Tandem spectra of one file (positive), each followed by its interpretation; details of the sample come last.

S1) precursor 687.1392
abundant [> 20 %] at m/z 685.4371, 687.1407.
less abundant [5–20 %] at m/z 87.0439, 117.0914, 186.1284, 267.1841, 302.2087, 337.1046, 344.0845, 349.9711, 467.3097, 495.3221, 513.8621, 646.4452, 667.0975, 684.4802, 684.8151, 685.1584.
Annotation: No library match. No confident formula. By mass alone: 117.0914 C6H13O2+, 87.0439 C4H7O2+. tR 10.1 min.

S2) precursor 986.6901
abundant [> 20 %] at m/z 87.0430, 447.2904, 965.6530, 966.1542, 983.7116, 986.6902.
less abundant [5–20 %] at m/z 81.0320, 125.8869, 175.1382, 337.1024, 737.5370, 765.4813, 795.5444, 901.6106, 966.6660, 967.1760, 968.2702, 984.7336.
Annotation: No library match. No confident formula. By mass alone: 87.0430 C4H7O2+. tR 10.0 min.

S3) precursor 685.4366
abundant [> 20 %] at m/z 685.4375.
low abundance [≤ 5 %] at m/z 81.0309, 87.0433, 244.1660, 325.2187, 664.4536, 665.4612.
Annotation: Best ion formula, uncertain: C42H63NaO4P+. Another ion of the same compound would help confirm this. tR 10.3 min.

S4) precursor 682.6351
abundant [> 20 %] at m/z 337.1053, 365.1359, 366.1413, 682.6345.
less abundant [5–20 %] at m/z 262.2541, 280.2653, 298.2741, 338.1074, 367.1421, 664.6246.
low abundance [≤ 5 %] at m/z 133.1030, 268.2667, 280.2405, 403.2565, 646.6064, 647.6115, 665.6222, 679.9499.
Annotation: Ion formula C42H84NO5+; adduct and structure open. tR 9.7 min.

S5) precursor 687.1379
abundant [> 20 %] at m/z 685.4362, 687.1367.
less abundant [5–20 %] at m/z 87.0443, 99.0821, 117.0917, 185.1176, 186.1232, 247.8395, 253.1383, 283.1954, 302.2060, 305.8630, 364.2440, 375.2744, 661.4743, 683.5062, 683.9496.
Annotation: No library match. No confident formula. By mass alone: 117.0917 C6H13O2+, 87.0443 C4H7O2+. tR 10.1 min.

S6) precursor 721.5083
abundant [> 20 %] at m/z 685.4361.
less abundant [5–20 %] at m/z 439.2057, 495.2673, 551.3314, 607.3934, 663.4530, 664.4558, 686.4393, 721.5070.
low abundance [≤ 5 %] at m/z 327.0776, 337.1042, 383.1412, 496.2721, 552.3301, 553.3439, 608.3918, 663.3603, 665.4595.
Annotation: Best ion formula, uncertain: C44H70N2O4P+. Another ion of the same compound would help confirm this. Much of the strong signal is not assigned to this ion. tR 10.3 min.

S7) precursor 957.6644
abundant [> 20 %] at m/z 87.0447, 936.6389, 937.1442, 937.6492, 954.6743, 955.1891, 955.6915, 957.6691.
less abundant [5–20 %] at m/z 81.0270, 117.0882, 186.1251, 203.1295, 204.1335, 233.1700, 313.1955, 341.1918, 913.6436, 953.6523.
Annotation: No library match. No confident formula. By mass alone: 87.0447 C4H7O2+. tR 9.8 min.

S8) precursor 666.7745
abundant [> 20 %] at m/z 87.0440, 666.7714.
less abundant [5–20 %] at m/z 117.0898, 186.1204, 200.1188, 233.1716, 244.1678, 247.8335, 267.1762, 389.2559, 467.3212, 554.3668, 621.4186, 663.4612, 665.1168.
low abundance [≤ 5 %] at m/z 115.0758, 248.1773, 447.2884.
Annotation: Likely inorganic or metal-containing ion. A better scan would help confirm this. (p = 0.69). tR 10.1 min.

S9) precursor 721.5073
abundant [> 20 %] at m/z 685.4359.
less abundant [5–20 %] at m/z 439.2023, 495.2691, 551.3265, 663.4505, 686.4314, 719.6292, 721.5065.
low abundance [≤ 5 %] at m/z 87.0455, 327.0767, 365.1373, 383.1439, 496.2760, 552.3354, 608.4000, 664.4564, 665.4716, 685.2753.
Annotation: Best ion formula, uncertain: C44H70N2O4P+. Another ion of the same compound would help confirm this. Much of the strong signal is not assigned to this ion. tR 10.2 min.

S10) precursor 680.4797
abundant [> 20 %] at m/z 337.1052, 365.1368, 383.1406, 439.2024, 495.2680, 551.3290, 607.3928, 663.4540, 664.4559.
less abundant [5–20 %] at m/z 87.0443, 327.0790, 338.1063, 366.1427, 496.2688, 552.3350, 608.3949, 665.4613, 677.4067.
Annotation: Best ion formula, uncertain: C42H67NO4P+. tR 10.3 min.

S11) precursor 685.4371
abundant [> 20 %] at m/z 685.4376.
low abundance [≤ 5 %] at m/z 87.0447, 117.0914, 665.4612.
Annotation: Best ion formula, uncertain: C42H63NaO4P+. Another ion of the same compound would help confirm this. tR 10.3 min.

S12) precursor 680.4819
abundant [> 20 %] at m/z 337.1049, 365.1354, 366.1420, 439.2075, 495.2676 [C30H40O4P+ (loss of C12H27N)], 551.3294 [C34H48O4P+ (loss of C8H19N)], 607.3932 [C38H56O4P+ (loss of C4H11N)], 663.4539 [C42H64O4P+ (loss of NH3)], 664.4589.
less abundant [5–20 %] at m/z 87.0450, 327.0777 [C18H16O4P+], 383.1393 [C22H24O4P+], 440.2064, 496.2692, 552.3311, 608.3950, 665.4643, 677.4068.
Annotation: [M+NH4]+ of C42H63O4P, probably Tris(2,4-di-tert-butylphenyl)phosphate, CC(C)(C)c1ccc(OP(=O)(Oc2ccc(C(C)(C)C)cc2C(C)(C)C)Oc2ccc(C(C)(C)C)cc2C(C)(C)C)c(C(C)(C)C)c1. Likely class: Organic phosphoric acids and derivatives. (p = 0.79). tR 10.3 min.
Candidates for C42H63O4P [M+NH4]+, with the chance of each: Tris(2,4-di-tert-butylphenyl)phosphate, CC(C)(C)c1ccc(OP(=O)(Oc2ccc(C(C)(C)C)cc2C(C)(C)C)Oc2ccc(C(C)(C)C)cc2C(C)(C)C)c(C(C)(C)C)c1, p=0.79 | not listed, p=0.21

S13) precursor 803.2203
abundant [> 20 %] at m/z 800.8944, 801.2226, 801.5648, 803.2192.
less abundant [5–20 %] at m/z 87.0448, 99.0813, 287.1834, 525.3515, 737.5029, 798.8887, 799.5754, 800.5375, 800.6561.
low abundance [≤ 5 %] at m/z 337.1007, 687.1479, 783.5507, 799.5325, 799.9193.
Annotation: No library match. No confident formula. By mass alone: 87.0448 C4H7O2+. tR 10.2 min.

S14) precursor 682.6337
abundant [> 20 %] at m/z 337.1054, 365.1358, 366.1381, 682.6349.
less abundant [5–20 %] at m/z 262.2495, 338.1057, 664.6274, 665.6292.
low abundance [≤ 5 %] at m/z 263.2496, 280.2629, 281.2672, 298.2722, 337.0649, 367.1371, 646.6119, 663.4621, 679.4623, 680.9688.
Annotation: Ion formula C42H84NO5+; adduct and structure open. tR 9.7 min.

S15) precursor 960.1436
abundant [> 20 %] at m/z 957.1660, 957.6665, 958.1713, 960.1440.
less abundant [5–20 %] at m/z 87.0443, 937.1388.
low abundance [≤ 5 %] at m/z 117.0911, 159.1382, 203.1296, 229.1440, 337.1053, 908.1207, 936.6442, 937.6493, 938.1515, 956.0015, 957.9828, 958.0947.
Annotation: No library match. No confident formula. By mass alone: 117.0911 C6H13O2+, 87.0443 C4H7O2+. tR 9.8 min.

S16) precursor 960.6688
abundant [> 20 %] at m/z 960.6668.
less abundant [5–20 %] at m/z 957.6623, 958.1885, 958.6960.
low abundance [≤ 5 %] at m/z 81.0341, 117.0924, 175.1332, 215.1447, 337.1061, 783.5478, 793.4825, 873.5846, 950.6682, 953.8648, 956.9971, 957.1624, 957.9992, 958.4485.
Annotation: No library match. No confident formula. By mass alone: 81.0341 C5H5O+. tR 9.7 min.

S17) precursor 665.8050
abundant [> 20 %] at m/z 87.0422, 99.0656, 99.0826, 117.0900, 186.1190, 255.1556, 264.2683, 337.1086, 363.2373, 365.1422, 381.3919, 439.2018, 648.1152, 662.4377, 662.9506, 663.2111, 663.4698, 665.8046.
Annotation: Likely inorganic or metal-containing ion. A better scan would help confirm this. (p = 0.78). tR 9.9 min.

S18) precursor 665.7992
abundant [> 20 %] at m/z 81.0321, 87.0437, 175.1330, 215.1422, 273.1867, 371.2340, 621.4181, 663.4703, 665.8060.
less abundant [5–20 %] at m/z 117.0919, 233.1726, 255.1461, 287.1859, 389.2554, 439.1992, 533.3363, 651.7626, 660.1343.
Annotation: Likely inorganic or metal-containing ion. A better scan would help confirm this. (p = 0.75). tR 10.0 min.

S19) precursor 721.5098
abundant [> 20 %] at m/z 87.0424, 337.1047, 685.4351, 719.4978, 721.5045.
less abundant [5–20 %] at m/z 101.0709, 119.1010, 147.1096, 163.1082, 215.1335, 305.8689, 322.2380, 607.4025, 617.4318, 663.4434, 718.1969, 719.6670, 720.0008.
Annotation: Best ion formula, uncertain: C44H70N2O4P+. Another ion of the same compound would help confirm this. Much of the strong signal is not assigned to this ion. tR 10.2 min.

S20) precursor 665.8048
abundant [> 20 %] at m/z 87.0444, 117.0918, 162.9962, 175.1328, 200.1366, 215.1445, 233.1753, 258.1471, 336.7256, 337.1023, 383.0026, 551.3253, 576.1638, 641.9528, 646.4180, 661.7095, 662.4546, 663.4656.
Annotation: Likely inorganic or metal-containing ion. A better scan would help confirm this. (p = 0.78). tR 9.9 min.

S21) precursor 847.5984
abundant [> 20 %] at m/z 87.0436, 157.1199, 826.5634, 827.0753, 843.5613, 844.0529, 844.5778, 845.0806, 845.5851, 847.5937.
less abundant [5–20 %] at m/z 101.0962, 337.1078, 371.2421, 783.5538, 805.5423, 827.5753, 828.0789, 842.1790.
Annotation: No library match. No confident formula. By mass alone: 101.0962 C6H13O+, 87.0436 C4H7O2+. tR 9.8 min.

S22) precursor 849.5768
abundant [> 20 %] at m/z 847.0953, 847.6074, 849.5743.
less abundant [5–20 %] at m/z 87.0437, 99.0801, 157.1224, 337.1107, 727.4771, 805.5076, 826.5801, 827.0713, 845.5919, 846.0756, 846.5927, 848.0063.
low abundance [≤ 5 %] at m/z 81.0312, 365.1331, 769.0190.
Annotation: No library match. No confident formula. By mass alone: 157.1224 C9H17O2+, 87.0437 C4H7O2+. tR 9.8 min.

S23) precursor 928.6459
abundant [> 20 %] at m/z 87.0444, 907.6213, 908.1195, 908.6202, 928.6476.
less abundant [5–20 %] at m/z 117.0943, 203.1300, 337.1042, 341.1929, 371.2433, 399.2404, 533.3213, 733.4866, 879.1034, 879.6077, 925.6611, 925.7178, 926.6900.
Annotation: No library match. No confident formula. By mass alone: 87.0444 C4H7O2+. tR 9.7 min.

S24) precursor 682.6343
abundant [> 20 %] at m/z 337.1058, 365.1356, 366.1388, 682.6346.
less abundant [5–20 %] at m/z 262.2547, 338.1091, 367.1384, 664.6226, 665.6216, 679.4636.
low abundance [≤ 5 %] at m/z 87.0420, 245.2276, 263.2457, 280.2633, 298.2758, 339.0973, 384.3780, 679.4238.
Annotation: Ion formula C42H84NO5+; adduct and structure open. A better scan would help confirm this. tR 9.7 min.

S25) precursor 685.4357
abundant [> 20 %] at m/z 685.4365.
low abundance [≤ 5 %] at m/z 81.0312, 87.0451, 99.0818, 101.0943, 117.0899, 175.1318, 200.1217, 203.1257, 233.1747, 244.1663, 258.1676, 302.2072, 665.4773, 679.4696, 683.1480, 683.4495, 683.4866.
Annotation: Best ion formula, uncertain: C42H63NaO4P+. Another ion of the same compound would help confirm this. tR 10.2 min.

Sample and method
Organism or sample type: Homo sapiens
Mass spectrometer: maXis
Study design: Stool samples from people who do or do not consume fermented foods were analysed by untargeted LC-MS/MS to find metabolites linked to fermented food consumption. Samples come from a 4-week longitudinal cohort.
This injection: material: feces
Study: Danone fermentation study
Keywords: fecal, fermentation, fermented foods
Accession: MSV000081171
